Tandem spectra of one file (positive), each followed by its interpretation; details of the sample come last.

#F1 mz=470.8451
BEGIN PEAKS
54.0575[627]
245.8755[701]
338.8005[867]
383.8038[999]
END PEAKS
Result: Likely inorganic or metal-containing ion. (p = 0.65). Retention time: 59.1 min. Energy setting: 30.

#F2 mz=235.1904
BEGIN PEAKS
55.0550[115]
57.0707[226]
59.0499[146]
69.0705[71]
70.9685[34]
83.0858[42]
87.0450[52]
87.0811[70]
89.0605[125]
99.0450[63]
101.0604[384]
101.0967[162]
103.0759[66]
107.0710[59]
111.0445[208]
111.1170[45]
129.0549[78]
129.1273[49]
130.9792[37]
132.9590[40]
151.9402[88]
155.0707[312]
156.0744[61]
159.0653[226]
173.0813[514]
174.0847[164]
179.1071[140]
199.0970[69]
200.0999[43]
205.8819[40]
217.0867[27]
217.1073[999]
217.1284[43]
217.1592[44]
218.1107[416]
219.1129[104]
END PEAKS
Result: No annotation. The spectrum may be mixed. Retention time: 57.5 min. Energy setting: 30.

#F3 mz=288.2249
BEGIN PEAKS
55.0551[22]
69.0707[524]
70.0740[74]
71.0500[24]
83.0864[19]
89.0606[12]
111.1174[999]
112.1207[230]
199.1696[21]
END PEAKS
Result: Likely 2,2,4-Trimethyl-1,3-pentadienol diisobutyrate, CC(C)C(=O)OCC(C)(C)C(OC(=O)C(C)C)C(C)C (C16H30O4, [M+H]+). Class: Carboxylic acids and derivatives. What was isolated is the M+1 isotope of that ion. (p = 0.87). Retention time: 57.6 min. Energy setting: 30.

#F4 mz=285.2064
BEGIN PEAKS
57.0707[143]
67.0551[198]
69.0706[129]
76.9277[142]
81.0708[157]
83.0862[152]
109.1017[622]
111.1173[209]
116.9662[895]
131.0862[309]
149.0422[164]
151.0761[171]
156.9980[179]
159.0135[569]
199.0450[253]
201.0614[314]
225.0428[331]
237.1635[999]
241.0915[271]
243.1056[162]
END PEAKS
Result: No confident match or formula. Retention time: 56.5 min. Energy setting: 30.

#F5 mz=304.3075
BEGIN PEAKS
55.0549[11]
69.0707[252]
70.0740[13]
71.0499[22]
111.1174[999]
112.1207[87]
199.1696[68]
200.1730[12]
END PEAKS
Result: No annotation. The spectrum may be mixed. Retention time: 56.8 min. Energy setting: 30.

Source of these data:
Study organism: Reticulitermes speratus
MS platform: Q Exactive
Sample metadata: tissue: King food; isolate: KF_MT552; organism: Reticulitermes speratus
